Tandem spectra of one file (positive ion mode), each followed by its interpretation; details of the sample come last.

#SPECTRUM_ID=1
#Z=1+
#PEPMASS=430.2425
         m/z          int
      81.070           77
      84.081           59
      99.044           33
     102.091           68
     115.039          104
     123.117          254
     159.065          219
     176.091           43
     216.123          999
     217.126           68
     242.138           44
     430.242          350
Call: [M+H]+ of C21H35NO8, probably COC(=O)CCC(=O)OCCN1C(C)(C)CC(OC(=O)CCC(=O)OC)CC1(C)C. Class: Carboxylic acids and derivatives. RT = 202 s.
Assigned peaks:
  81.070 = C6H9+
  84.081 = C5H10N+ tetrahydropyridinium (piperidine type)
  102.091 = C5H12NO+
  115.039 = C5H7O3+ from *C(=O)CCC(=O)OC
  123.117 = C9H15+
  159.065 = C7H11O4+ from *CCOC(=O)CCC(=O)OC
  176.091 = C7H14NO4+
  216.123 = C10H18NO4+
  242.138 = C12H20NO4+ loss of C9H16O4
  430.242 = C21H36NO8+ precursor
Candidates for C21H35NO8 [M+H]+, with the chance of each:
  COC(=O)CCC(=O)OCCN1C(C)(C)CC(OC(=O)CCC(=O)OC)CC1(C)C (78%)
  other (22%)

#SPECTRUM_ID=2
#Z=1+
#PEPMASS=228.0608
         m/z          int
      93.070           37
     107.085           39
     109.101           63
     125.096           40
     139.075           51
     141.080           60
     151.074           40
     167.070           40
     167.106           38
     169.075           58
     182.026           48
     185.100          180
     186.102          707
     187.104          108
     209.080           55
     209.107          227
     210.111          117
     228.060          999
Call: No confident match or formula. RT = 195 s

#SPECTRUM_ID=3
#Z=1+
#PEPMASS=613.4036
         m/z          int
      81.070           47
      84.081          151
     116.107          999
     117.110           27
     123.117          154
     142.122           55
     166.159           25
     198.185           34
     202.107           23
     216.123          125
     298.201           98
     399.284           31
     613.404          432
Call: Ion C32H57N2O9+, likely [M+H]+ of C32H56N2O9; structure open. RT = 192 s.
Assigned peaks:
  81.070 = C6H9+
  84.081 = C5H10N+
  116.107 = C6H14NO+
  123.117 = C9H15+
  142.122 = C8H16NO+
  216.123 = C10H18NO4+
  298.201 = C16H28NO4+
  613.404 = C32H57N2O9+ precursor

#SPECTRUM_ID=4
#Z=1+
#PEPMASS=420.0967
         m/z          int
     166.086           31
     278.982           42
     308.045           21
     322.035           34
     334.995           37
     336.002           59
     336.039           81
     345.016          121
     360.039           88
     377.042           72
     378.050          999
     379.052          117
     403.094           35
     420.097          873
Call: Likely iron adduct ion: FeC18H24N2O6+. RT = 195 s

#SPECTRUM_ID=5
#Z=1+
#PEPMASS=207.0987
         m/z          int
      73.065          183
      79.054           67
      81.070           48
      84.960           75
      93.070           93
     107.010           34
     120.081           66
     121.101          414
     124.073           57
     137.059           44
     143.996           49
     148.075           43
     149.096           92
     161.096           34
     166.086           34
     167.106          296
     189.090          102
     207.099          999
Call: By mass alone: 137.059 C8H9O2+, 121.101 C9H13+, 93.070 C7H9+, 81.070 C6H9+, 79.054 C6H7+, 73.065 C4H9O+. Formula candidates: C10H16NaO3+ 0.19. RT = 189 s

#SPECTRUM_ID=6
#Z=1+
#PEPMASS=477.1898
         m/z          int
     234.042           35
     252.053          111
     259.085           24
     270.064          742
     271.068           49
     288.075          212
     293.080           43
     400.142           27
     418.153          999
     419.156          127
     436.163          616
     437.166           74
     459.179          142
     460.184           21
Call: Neutral losses: H2O to 459.179. Formula candidates: C20H33N2O9S+ 0.14. RT = 189 s

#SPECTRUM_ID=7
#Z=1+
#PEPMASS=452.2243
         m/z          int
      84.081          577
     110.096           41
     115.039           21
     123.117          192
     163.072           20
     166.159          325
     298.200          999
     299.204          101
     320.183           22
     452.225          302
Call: Tentatively COC(=O)CCC(=O)OCCN1C(C)(C)CC(OC(=O)CCC(=O)OC)CC1(C)C (C21H35NO8, [M+Na]+). RT = 201 s.
Assigned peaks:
  84.081 = C5H10N+
  110.096 = C7H12N+
  123.117 = C9H15+
  166.159 = C11H20N+
  298.200 = C16H28NO4+ loss of C5H7NaO4
  452.225 = C21H35NNaO8+ precursor
Candidates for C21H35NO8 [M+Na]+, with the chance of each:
  COC(=O)CCC(=O)OCCN1C(C)(C)CC(OC(=O)CCC(=O)OC)CC1(C)C (52%)
  other (48%)

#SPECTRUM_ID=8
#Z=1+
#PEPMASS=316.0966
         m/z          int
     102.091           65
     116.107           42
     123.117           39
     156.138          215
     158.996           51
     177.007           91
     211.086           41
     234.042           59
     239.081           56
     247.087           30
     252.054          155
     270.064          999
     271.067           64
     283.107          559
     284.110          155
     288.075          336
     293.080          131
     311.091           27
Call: By mass alone: 102.091 C5H12NO+. RT = 189 s

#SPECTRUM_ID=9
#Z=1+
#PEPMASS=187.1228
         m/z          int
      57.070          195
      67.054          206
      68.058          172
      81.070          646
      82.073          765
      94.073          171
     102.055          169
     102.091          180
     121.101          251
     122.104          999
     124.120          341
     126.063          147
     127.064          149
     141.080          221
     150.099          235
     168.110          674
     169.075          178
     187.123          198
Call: Neutral losses: C2H6O to 141.080. By mass alone: 81.070 C6H9+, 67.054 C5H7+. RT = 200 s

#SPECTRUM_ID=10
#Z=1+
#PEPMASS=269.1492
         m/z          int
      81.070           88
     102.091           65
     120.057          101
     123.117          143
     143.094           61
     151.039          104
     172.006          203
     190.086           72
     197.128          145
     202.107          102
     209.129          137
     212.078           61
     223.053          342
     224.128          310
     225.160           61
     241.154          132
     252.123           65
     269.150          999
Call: Ion C13H21N2O4+, likely [M+H]+ of C13H20N2O4; structure open. A better scan would help confirm this. RT = 190 s.
Assigned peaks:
  81.070 = C6H9+ loss of C7H12N2O4
  102.091 = C5H12NO+ loss of C8H9NO3
  120.057 = C8H8O+•
  123.117 = C9H15+ loss of C4H6N2O4
  151.039 = C8H7O3+ loss of C5H14N2O
  190.086 = C11H12NO2+ loss of C2H9NO2
  197.128 = C10H17N2O2+ loss of C3H4O2
  202.107 = C9H16NO4+ loss of C4H5N
  209.129 = C11H17N2O2+ loss of C2H4O2
  212.078 = C9H12N2O4+•
  224.128 = C12H18NO3+ loss of CH3NO
  225.160 = C12H21N2O2+ loss of CO2
  241.154 = C12H21N2O3+ loss of CO
  252.123 = C13H18NO4+ loss of NH3
  269.150 = C13H21N2O4+ precursor

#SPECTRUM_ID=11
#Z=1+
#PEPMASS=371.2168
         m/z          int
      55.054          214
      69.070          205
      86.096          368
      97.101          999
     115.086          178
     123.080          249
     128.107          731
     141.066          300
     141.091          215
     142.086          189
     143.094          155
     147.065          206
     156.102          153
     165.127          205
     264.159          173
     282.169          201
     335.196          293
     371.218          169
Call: Ion formula probably C18H31N2O6+. Another ion of the same compound would help confirm this. RT = 191 s.
Assigned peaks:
  55.054 = C4H7+
  69.070 = C5H9+
  86.096 = C5H12N+
  97.101 = C7H13+
  115.086 = C5H11N2O+
  123.080 = C8H11O+
  128.107 = C7H14NO+
  141.066 = C6H9N2O2+
  141.091 = C8H13O2+
  142.086 = C7H12NO2+
  147.065 = C6H11O4+
  156.102 = C8H14NO2+
  165.127 = C11H17O+
  264.159 = C15H22NO3+ loss of C3H9NO3
  282.169 = C15H24NO4+ loss of C3H7NO2
  335.196 = C18H27N2O4+ loss of 2 H2O
  371.218 = C18H31N2O6+ precursor

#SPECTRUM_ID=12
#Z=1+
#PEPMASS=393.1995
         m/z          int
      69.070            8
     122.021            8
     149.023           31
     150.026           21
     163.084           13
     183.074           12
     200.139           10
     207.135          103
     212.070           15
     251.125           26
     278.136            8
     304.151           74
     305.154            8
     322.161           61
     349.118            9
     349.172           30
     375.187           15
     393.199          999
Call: Ion formula probably C18H30N2NaO6+. RT = 191 s.
Assigned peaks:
  69.070 = C5H9+
  122.021 = C4H5NNaO2+
  149.023 = C8H5O3+
  163.084 = C7H12N2NaO+
  183.074 = C6H12N2NaO3+
  207.135 = C11H20NaO2+ loss of C7H10N2O4
  212.070 = C13H10NO2+ loss of C5H20NNaO4
  251.125 = C12H20NaO4+ loss of C6H10N2O2
  278.136 = C13H21NNaO4+ loss of C5H9NO2
  304.151 = C15H23NNaO4+ loss of C3H7NO2
  322.161 = C15H25NNaO5+ loss of C3H5NO
  349.172 = C16H26N2NaO5+ loss of C2H4O
  375.187 = C18H28N2NaO5+ loss of H2O
  393.199 = C18H30N2NaO6+ precursor

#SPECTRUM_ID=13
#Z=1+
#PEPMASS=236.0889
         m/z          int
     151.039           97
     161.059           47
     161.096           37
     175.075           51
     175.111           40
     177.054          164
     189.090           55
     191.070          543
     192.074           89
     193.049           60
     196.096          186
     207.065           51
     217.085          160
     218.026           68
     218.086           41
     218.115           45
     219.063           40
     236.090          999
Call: Ion formula probably C12H14NO4+. RT = 197 s.
Assigned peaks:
  151.039 = C8H7O3+ loss of C4H7NO
  161.059 = C10H9O2+ loss of C2H5NO2
  161.096 = C11H13O+ loss of CHNO3
  175.075 = C11H11O2+ loss of CH3NO2
  177.054 = C10H9O3+ loss of C2H5NO
  191.070 = C11H11O3+ loss of CH3NO
  193.049 = C10H9O4+ loss of C2H5N
  207.065 = C11H11O4+ loss of CH3N
  236.090 = C12H14NO4+ precursor

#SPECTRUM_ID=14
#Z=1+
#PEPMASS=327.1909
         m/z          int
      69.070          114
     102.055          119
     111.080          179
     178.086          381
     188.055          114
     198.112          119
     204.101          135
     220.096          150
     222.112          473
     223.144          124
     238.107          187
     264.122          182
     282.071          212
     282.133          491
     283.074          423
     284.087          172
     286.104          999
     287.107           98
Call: Neutral losses: C2H7N to 282.133. By mass alone: 111.080 C7H11O+, 102.055 C4H8NO2+, 69.070 C5H9+. RT = 191 s

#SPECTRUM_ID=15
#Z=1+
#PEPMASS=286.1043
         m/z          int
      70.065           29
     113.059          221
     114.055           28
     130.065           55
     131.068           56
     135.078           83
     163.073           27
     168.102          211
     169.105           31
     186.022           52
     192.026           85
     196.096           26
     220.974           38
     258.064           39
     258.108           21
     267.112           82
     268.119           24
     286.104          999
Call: Ion formula probably C14H17NNaO4+. RT = 196 s.
Assigned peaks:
  70.065 = C4H8N+
  113.059 = C6H9O2+ loss of C8H8NNaO2
  114.055 = C5H8NO2+ loss of C9H9NaO2
  130.065 = C9H8N+ loss of C5H9NaO4
  135.078 = C7H12NaO+ loss of C7H5NO3
  163.073 = C8H12NaO2+ loss of C6H5NO2
  168.102 = C9H14NO2+ loss of C5H3NaO2
  192.026 = C7H7NNaO4+ loss of C7H10
  196.096 = C10H14NO3+ loss of C4H3NaO
  286.104 = C14H17NNaO4+ precursor

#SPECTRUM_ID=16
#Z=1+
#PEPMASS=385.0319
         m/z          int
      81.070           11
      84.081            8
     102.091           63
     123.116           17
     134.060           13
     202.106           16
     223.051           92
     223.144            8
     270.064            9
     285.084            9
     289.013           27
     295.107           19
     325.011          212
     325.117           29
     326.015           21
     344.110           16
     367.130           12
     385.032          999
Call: Ion C14H16Cl2N2NaO5+, likely [M+Na]+ of C14H16Cl2N2O5; structure open. Another ion of the same compound would help confirm this. RT = 187 s.
Assigned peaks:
  81.070 = C6H9+
  102.091 = C5H12NO+
  123.116 = C9H15+
  134.060 = C8H8NO+
  202.106 = C9H16NO4+ loss of C5Cl2NNaO
  285.084 = C13H14N2NaO4+ loss of CH2Cl2O
  289.013 = C11H11Cl2N2O3+ loss of C3H5NaO2
  325.011 = C12H12Cl2N2NaO3+ loss of C2H4O2
  385.032 = C14H16Cl2N2NaO5+ precursor

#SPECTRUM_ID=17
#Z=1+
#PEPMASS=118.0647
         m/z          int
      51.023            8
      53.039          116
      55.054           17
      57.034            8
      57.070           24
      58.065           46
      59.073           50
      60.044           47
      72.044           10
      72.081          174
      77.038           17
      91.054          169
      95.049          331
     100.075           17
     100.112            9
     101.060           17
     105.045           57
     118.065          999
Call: Ion formula probably C8H8N+. RT = 195 s

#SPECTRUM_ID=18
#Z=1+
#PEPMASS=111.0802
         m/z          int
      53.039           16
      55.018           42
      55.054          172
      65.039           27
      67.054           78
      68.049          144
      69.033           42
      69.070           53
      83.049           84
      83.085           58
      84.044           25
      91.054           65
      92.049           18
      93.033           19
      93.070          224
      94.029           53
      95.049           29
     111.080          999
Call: Ion C7H11O+, likely [M+H]+ of C7H10O; structure open. RT = 195 s.
Assigned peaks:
  53.039 = C4H5+ loss of C3H6O
  55.018 = C3H3O+ loss of C4H8
  55.054 = C4H7+ loss of C3H4O
  65.039 = C5H5+ loss of C2H6O
  67.054 = C5H7+ loss of C2H4O
  69.033 = C4H5O+ loss of C3H6
  69.070 = C5H9+ loss of C2H2O
  83.049 = C5H7O+ loss of C2H4
  83.085 = C6H11+ loss of CO
  93.070 = C7H9+ loss of H2O
  95.049 = C6H7O+ loss of CH4
  111.080 = C7H11O+ precursor

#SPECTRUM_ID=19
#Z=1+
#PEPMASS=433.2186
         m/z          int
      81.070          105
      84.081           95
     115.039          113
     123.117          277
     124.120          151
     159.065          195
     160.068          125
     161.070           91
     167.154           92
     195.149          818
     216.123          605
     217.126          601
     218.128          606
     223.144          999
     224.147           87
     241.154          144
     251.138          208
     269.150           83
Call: Ion formula probably C22H34NaO7+. A better scan would help confirm this. RT = 201 s

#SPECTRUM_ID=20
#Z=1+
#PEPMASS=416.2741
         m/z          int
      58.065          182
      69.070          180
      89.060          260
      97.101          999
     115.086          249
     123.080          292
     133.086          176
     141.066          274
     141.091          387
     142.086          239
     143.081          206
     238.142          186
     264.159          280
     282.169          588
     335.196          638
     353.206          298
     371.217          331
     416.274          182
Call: Neutral losses: C2H7N to 371.217. Formula candidates: C20H38N3O6+ 0.52. If right, neutral C20H37N3O6, [M+H]+. Under C20H38N3O6+: main product ions: 371.217 C18H31N2O6+, 353.206 C18H29N2O5+, 335.196 C18H27N2O4+, 282.169 C15H24NO4+, 143.081 C6H11N2O2+, 142.086 C7H12NO2+, 141.091 C8H13O2+, 141.066 C6H9N2O2+, 133.086 C6H13O3+, 123.080 C8H11O+, 115.086 C5H11N2O+, 97.101 C7H13+, 89.060 C4H9O2+, 69.070 C5H9+, 58.065 C3H8N+. RT = 191 s

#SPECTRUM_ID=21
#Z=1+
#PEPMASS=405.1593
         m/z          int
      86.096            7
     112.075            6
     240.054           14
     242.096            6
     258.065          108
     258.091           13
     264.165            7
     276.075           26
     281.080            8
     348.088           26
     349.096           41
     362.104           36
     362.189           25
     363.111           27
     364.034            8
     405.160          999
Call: Neutral losses: C4H8 to 349.096. By mass alone: 112.075 C6H10NO+, 86.096 C5H12N+. RT = 201 s

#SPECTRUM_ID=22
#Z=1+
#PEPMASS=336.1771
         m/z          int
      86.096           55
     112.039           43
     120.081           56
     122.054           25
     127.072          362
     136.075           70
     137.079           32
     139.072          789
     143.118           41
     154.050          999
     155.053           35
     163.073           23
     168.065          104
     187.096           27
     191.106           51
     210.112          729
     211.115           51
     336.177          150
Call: Ion formula probably C16H27NNaO5+. Another ion of the same compound would help confirm this. RT = 199 s.
Assigned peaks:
  86.096 = C5H12N+
  112.039 = C5H6NO2+
  120.081 = C8H10N+
  127.072 = C5H12NaO2+
  136.075 = C8H10NO+
  139.072 = C6H12NaO2+ loss of C10H15NO3
  154.050 = C7H8NO3+ loss of C9H19NaO2
  168.065 = C8H10NO3+ loss of C8H17NaO2
  191.106 = C12H15O2+ loss of C4H12NNaO3
  210.112 = C11H16NO3+ loss of C5H11NaO2
  336.177 = C16H27NNaO5+ precursor

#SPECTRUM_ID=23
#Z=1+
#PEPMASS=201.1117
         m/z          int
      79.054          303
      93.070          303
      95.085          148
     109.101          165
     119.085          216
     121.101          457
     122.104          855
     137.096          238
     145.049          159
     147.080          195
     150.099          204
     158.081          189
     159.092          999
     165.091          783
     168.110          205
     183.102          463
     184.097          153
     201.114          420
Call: Ion C10H17O4+, likely [M+H]+ of C10H16O4; structure open. RT = 203 s

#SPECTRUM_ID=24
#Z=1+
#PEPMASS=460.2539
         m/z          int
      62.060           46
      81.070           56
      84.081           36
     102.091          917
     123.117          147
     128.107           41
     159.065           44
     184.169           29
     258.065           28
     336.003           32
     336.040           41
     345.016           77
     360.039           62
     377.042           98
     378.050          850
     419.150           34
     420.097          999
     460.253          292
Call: By mass alone: 123.117 C9H15+, 102.091 C5H12NO+, 81.070 C6H9+. RT = 200 s

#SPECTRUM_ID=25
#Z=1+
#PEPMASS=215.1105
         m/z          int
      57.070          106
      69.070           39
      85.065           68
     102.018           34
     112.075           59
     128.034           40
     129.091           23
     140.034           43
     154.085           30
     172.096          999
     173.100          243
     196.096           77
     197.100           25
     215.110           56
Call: Ion formula C10H16NO4+; adduct and structure open. What was isolated is the M+1 isotope of that ion. RT = 190 s

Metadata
Source: Alternaria
MS platform: Q Exactive
Material: fungal culture extract
Time: 3 weeks
Extract: ethyl acetate
Method: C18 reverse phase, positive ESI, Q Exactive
Project: Chemical and Genetic Fungal Diversity
